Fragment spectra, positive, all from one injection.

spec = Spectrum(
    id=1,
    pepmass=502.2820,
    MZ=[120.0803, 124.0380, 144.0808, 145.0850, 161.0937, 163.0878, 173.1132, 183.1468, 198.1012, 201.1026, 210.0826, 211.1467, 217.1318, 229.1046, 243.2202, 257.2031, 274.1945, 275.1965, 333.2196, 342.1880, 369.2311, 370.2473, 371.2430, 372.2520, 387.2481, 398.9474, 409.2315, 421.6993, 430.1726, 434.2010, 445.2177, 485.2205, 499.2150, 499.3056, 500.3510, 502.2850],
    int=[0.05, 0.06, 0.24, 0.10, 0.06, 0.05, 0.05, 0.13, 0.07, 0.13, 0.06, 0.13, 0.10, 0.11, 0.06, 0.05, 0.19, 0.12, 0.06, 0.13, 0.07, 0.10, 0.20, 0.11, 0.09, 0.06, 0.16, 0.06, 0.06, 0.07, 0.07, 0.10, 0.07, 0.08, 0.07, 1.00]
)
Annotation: Best ion formula, uncertain: C26H40N5O3S+. A better scan would help confirm this. Confidence 0.67. It comes off at 4.4 min.
Fragment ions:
502.2850 precursor
409.2315 C25H33N2OS+ (CH7N3O2 lost)
387.2481 C23H35N2OS+ (C3H5N3O2 lost)
372.2520 C23H34NO3+ (C3H6N4S lost)
371.2430 C21H31N4O2+ (C5H9NOS lost)
370.2473 C22H32N3O2+ (C4H8N2OS lost)
369.2311 C18H33N4O2S+ (C8H7NO lost)
342.1880 C21H28NOS+ (C5H12N4O2 lost)
274.1945 C13H28N3OS+
257.2031 C14H29N2S+
229.1046 C15H17S+
211.1467 C16H19+
210.0826 C10H14N2OS+•
201.1026 C12H13N2O+
161.0937 C9H11N3+•
144.0808 C10H10N+
120.0803 C8H10N+

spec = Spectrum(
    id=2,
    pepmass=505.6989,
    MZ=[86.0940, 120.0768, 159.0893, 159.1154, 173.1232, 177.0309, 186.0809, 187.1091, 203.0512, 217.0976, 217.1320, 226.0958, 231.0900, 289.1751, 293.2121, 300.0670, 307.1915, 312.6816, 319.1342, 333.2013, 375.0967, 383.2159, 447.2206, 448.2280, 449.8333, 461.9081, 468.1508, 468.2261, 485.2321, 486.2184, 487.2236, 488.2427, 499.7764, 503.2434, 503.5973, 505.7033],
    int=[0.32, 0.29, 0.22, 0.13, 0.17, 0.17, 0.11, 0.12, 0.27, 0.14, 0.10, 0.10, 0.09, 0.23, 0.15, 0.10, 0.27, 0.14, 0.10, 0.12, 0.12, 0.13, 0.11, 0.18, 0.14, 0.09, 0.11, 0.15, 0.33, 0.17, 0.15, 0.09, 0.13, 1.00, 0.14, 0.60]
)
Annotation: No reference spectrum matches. Formula: undetermined. It comes off at 3.3 min.

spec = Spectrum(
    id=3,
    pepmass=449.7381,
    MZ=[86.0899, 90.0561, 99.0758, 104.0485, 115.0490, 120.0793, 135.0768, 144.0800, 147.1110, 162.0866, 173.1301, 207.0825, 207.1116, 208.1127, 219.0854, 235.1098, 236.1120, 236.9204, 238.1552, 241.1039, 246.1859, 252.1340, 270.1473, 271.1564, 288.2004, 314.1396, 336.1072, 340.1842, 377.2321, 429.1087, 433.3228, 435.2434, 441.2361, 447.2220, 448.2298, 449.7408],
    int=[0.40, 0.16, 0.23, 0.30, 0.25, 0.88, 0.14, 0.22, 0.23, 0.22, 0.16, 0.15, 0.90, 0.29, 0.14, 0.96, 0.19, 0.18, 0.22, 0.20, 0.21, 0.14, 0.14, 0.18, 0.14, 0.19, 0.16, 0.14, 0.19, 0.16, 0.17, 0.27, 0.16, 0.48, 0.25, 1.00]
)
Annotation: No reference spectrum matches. Formula: undetermined. Low-mass fragments fit 144.0800 C10H10N+, 115.0490 C4H7N2O2+. It comes off at 3.3 min.

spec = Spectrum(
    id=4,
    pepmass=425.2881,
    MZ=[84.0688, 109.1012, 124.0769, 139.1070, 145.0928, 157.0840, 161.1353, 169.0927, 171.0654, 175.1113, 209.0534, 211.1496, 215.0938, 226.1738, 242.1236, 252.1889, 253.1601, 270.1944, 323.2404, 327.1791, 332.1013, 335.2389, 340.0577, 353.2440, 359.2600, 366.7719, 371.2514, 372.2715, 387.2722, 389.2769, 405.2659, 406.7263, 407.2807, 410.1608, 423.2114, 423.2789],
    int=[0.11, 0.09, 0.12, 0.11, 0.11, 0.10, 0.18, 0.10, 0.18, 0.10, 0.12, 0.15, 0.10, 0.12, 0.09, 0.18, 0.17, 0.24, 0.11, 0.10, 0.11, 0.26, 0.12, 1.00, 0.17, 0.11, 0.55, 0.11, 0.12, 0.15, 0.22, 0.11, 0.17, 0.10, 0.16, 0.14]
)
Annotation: Ion C24H41O6+, likely [M+H]+ of C24H40O6; structure open. Much of the strong signal is not assigned to this ion. It comes off at 3.8 min.

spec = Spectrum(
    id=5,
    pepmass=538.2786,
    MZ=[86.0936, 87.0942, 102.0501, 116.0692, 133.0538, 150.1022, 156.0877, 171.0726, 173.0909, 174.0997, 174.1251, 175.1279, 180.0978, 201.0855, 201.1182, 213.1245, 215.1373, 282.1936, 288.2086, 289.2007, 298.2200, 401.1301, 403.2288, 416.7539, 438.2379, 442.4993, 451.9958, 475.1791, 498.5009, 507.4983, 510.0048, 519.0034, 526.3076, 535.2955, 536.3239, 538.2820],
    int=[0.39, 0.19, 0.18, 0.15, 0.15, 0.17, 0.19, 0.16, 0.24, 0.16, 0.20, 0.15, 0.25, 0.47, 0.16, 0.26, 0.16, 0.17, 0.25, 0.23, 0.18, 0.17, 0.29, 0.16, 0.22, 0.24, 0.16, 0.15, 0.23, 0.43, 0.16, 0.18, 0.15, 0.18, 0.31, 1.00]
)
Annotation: Best ion formula, uncertain: C26H45NNaO7S+. This ion alone may not settle the call. It comes off at 3.4 min.

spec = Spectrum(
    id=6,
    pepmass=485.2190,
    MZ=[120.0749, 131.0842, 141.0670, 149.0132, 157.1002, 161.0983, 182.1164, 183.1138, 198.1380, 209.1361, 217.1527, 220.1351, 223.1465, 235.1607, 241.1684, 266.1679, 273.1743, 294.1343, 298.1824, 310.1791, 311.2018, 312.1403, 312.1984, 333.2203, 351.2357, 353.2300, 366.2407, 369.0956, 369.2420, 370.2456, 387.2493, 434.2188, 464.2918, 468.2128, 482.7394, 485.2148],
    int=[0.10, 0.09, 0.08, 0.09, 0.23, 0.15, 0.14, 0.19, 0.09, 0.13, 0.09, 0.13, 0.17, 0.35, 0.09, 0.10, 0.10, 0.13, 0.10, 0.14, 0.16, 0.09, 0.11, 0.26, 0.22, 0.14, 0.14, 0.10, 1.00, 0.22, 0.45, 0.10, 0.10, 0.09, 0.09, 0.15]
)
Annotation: Composition C24H37O8S+; not identified further. It comes off at 4.5 min.

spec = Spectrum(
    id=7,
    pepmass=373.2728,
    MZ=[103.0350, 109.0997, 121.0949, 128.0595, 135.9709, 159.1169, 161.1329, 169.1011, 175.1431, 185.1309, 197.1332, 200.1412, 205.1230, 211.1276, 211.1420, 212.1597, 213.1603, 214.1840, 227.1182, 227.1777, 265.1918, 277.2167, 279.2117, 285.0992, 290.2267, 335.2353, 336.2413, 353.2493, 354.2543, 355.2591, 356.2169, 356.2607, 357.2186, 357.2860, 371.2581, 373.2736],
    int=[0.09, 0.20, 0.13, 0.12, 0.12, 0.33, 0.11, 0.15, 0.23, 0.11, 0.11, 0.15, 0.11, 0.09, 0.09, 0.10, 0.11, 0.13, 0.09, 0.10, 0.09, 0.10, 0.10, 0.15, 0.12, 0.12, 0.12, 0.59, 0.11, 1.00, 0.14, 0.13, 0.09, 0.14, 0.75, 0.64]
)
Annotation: Composition C24H37O3+; not identified further. It comes off at 5.5 min.

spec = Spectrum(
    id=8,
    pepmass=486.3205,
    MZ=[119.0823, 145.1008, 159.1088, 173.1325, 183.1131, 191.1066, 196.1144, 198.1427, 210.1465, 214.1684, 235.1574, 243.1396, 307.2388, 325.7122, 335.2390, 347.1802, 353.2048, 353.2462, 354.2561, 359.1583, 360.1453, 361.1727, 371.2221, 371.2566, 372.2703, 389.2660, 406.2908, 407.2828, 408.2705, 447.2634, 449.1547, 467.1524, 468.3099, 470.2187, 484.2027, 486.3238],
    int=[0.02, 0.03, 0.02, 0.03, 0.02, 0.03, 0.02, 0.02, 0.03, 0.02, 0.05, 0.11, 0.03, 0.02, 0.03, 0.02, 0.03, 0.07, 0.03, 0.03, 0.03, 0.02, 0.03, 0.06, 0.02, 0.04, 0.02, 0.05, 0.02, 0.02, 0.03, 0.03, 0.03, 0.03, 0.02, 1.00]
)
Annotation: Best ion formula, uncertain: C29H44NO5+. It comes off at 4.5 min.

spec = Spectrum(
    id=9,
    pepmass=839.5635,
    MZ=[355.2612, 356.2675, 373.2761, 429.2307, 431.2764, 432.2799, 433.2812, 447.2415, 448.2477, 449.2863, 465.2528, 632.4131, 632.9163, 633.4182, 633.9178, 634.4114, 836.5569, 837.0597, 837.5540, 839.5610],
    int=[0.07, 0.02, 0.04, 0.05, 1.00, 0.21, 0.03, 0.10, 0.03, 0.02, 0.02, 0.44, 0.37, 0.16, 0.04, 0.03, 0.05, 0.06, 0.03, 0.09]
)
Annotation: Composition C48H80NaO10+; not identified further. A better scan would help confirm this. It comes off at 5.4 min.

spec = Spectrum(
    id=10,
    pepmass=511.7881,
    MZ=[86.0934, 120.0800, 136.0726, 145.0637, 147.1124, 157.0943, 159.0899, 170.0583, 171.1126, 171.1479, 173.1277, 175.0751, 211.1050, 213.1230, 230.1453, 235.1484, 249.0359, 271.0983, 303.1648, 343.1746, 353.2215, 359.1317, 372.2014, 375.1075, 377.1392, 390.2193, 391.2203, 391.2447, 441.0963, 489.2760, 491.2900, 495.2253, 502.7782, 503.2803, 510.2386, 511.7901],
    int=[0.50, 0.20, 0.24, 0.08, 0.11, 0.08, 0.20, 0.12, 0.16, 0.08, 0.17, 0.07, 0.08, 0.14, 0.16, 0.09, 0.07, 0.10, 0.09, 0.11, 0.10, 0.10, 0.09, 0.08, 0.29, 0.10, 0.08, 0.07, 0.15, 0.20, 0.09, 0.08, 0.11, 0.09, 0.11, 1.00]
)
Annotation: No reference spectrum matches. Formula: undetermined. Low-mass fragments fit 147.1124 C6H15N2O2+, 120.0800 C8H10N+. Commonly read as 120.0800 (phenylalanine immonium), though other structures fit. It comes off at 3.3 min.

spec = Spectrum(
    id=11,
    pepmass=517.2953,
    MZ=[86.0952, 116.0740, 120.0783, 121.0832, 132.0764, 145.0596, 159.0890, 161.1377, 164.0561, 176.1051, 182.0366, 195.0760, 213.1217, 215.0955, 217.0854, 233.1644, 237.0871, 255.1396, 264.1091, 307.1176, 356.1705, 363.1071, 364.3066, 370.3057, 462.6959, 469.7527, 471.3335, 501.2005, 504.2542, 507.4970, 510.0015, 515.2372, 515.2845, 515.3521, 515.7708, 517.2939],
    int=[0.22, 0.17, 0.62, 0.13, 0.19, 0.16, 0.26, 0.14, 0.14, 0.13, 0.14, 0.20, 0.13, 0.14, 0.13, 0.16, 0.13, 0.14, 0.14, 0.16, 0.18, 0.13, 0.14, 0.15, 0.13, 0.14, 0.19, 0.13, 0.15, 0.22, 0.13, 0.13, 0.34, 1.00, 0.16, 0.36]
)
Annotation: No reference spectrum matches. Formula: undetermined. Low-mass fragments fit 145.0596 C5H9N2O3+, 86.0952 C5H12N+. Commonly read as 86.0952 (leucine or isoleucine immonium), though other structures fit. It comes off at 3.8 min.

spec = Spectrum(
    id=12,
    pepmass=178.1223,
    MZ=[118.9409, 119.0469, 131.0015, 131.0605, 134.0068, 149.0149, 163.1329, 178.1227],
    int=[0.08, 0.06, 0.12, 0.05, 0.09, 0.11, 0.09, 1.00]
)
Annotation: Composition C11H16NO+; not identified further. A better scan would help confirm this. It comes off at 5.0 min.

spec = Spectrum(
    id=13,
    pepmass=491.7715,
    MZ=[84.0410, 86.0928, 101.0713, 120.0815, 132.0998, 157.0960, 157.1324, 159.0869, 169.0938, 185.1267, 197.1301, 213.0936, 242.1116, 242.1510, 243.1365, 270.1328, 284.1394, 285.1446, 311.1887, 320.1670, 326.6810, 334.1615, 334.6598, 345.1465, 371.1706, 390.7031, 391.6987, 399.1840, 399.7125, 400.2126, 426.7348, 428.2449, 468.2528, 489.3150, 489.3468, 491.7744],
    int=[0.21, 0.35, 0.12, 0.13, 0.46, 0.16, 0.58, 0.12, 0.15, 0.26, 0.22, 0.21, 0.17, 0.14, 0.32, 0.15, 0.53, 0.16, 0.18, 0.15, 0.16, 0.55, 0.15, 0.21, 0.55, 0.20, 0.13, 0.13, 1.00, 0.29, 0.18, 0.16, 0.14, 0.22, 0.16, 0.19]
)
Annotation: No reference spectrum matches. Formula: undetermined. Low-mass fragments fit 120.0815 C8H10N+, 101.0713 C4H9N2O+. It comes off at 3.9 min.

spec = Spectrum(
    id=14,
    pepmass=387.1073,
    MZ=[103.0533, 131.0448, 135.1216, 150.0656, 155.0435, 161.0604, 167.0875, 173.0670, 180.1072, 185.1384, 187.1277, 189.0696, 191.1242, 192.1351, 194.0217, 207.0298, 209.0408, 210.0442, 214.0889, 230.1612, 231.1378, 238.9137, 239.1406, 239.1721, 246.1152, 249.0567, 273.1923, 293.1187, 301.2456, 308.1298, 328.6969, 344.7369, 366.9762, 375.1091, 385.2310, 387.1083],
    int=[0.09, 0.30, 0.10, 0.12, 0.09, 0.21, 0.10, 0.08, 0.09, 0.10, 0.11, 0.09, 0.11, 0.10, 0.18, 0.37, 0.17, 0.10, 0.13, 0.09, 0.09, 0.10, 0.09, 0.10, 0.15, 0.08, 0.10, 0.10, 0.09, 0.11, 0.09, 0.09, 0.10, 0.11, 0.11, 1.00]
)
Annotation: Composition C20H19O8+; not identified further. A better scan would help confirm this. It comes off at 4.1 min.

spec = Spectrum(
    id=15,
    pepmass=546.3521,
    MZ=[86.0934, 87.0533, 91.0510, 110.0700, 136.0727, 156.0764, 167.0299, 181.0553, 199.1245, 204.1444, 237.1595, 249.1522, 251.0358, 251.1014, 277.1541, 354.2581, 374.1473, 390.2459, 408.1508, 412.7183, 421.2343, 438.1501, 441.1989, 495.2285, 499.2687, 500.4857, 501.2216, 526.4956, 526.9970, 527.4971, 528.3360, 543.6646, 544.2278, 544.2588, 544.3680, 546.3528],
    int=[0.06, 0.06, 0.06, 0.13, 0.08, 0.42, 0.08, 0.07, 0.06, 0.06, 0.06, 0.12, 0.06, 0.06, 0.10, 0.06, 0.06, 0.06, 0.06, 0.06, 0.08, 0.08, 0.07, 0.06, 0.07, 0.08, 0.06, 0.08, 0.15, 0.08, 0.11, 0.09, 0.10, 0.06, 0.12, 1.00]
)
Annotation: Best ion formula, uncertain: C30H48N3O6+. A better scan would help confirm this. It comes off at 3.9 min.

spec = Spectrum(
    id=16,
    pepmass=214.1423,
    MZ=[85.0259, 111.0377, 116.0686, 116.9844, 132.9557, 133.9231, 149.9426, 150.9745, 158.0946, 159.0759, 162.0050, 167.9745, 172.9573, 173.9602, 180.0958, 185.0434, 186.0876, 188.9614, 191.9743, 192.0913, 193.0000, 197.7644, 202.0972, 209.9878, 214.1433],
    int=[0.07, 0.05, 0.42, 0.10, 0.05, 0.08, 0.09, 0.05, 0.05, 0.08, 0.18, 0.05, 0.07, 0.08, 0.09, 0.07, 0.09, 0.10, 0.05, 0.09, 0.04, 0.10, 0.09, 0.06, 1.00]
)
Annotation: Composition C11H20NO3+; not identified further. A better scan would help confirm this. It comes off at 3.7 min.

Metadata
Organism: Mus musculus
Acquired on: maXis
Preparation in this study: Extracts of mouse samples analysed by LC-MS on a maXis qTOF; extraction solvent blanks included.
This injection: model: MUP-uPA; genotype: Iga knockout
Project: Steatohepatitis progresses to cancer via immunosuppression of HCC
Keywords: HCC, NAFLD, NASH
Repository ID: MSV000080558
